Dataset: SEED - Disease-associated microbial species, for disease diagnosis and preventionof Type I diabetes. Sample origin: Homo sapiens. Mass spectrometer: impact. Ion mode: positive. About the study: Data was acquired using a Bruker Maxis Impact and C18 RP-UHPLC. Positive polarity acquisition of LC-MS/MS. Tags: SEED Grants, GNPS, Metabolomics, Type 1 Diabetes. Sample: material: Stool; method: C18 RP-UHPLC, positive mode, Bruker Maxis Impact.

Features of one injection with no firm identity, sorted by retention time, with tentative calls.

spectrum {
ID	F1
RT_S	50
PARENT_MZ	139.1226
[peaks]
• [139.124:0.27] = precursor
• [124.098:0.32]
• [123.091:1.00] = C7H11N2+
• [109.076:0.10] = C6H9N2+
• [97.076:0.10] = C5H9N2+
• [96.065:0.09]
}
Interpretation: Ion C8H15N2+, likely [M+H]+ of C8H14N2; structure open. Estimated probability 0.88.

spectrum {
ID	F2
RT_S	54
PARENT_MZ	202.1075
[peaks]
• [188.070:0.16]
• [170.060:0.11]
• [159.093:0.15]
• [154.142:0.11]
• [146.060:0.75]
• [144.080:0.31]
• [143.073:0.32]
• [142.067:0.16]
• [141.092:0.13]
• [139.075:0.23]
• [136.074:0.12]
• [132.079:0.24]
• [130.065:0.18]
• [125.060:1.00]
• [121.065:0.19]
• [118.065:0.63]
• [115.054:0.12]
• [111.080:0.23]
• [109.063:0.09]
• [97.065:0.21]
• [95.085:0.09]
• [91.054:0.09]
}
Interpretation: Formula candidates: C9H16NO4+ 0.50. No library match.

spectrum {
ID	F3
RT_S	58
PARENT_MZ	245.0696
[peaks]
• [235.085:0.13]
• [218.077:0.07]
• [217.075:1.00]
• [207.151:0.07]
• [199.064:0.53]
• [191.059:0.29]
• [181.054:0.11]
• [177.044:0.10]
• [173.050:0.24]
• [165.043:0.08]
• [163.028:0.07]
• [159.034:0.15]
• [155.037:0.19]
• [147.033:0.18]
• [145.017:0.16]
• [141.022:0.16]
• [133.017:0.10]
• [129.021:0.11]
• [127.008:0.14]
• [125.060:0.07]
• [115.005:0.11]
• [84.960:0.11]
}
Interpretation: Likely metal adduct ion. A better scan would help confirm this. Estimated probability 0.83.

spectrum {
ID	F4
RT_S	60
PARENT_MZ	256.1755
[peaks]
• [239.151:0.15] = C10H23O6+
• [237.161:0.18]
• [219.150:0.34]
• [195.120:0.10]
• [191.156:0.09]
• [177.113:0.12] = C8H17O4+
• [171.086:0.13]
• [168.108:0.09]
• [163.075:0.47]
• [149.107:0.14]
• [139.090:0.10]
• [137.099:0.10]
• [135.091:0.09]
• [135.069:0.10]
• [133.085:0.66] = C6H13O3+
• [130.086:0.10]
• [118.047:0.12]
• [105.033:0.70] = C7H5O+
• [95.049:0.12] = C6H7O+
• [89.060:1.00] = C4H9O2+
• [84.081:0.10]
• [81.070:0.09] = C6H9+
}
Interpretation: Tentatively pentaethylene glycol, OCCOCCOCCOCCOCCO (C10H22O6, [M+NH4]+). A better scan would help confirm this. Estimated probability 0.52.
Possible structures for C10H22O6 [M+NH4]+ (probability): pentaethylene glycol, OCCOCCOCCOCCOCCO (52%) | 2-[1-[1-[1-(2-hydroxyethoxy)ethoxy]ethoxy]ethoxy]ethanol, CC(OCCO)OC(C)OC(C)OCCO (3%) | not listed (45%)

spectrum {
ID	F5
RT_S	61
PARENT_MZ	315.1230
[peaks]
• [261.159:0.05]
• [217.076:0.04]
• [183.099:0.11]
• [157.083:0.06]
• [150.062:0.09]
• [149.060:1.00] = C9H9O2+
• [141.054:0.13] = C7H9O3+
• [105.033:0.36] = C7H5O+
}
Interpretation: Tentatively Diethylene glycol dibenzoate, O=C(OCCOCCOC(=O)c1ccccc1)c1ccccc1 (C18H18O5, [M+H]+). A better scan would help confirm this. Estimated probability 0.67.
Possible structures for C18H18O5 [M+H]+ (probability): Diethylene glycol dibenzoate, O=C(OCCOCCOC(=O)c1ccccc1)c1ccccc1 (67%) | not listed (33%)

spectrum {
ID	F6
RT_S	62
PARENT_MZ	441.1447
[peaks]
• [441.145:1.00] = precursor
• [321.101:0.11]
• [318.065:0.20] = C12H16NO7S+
• [283.118:0.13]
• [279.089:0.12]
• [255.112:0.09]
• [254.103:0.34]
• [233.077:0.09]
• [217.076:0.10]
• [211.057:0.10]
• [205.045:0.14]
• [204.044:0.84]
• [186.033:0.20]
• [183.099:0.10] = C5H15N2O5+
• [156.012:0.24] = C6H6NO2S+
• [145.049:0.12] = C6H9O4+
• [134.061:0.11] = C8H8NO+
• [127.038:0.09]
• [124.086:0.53] = C6H10N3+
• [122.061:0.10] = C7H8NO+
• [108.044:0.47] = C6H6NO+
• [92.051:0.10] = C6H6N+
}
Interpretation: Likely Cc1cc(C)nc(NS(=O)(=O)c2ccc(NC3OC(CO)C(O)C(O)C3O)cc2)n1 (C18H24N4O7S, [M+H]+). Likely class: Benzene and substituted derivatives. Estimated probability 0.74.
Possible structures for C18H24N4O7S [M+H]+ (probability): Cc1cc(C)nc(NS(=O)(=O)c2ccc(NC3OC(CO)C(O)C(O)C3O)cc2)n1 (74%) | not listed (26%)

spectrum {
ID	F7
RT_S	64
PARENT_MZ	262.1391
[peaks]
• [262.135:0.75]
• [243.115:0.18]
• [242.175:0.13]
• [216.139:0.09]
• [201.103:0.09]
• [200.098:0.12]
• [198.146:0.09]
• [198.112:0.30]
• [170.117:0.16] = C9H16NO2+
• [147.085:0.09]
• [142.049:0.28] = C6H8NO3+
• [138.093:0.08] = C8H12NO+
• [135.083:0.09]
• [132.102:0.24] = C6H14NO2+
• [130.049:0.26] = C5H8NO3+
• [125.098:0.08] = C8H13O+
• [123.080:0.09] = C8H11O+
• [109.063:0.11]
• [107.087:0.09] = C8H11+
• [91.055:0.08] = C7H7+
• [86.096:0.89] = C5H12N+
• [84.045:1.00] = C4H6NO+
}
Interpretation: Tentative composition C10H20N3O5+. Likely class: Carboxylic acids and derivatives. Estimated probability 0.57.

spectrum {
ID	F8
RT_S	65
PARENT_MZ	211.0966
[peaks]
• [149.107:0.04]
• [149.060:0.65] = C9H9O2+
• [109.076:0.06]
• [106.036:0.06]
• [105.033:1.00] = C7H5O+
• [95.049:0.12] = C6H7O+
• [77.039:0.05] = C6H5+
}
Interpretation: [M+H]+ of C11H14O4; a weak lead is 2-(2-Hydroxyethoxy)ethyl benzoate, O=C(OCCOCCO)c1ccccc1 or something close to it. Likely class: Benzene and substituted derivatives. Estimated probability 0.52.
Possible structures for C11H14O4 [M+H]+ (probability): 2-(2-Hydroxyethoxy)ethyl benzoate, O=C(OCCOCCO)c1ccccc1 (43%) | not listed (57%)
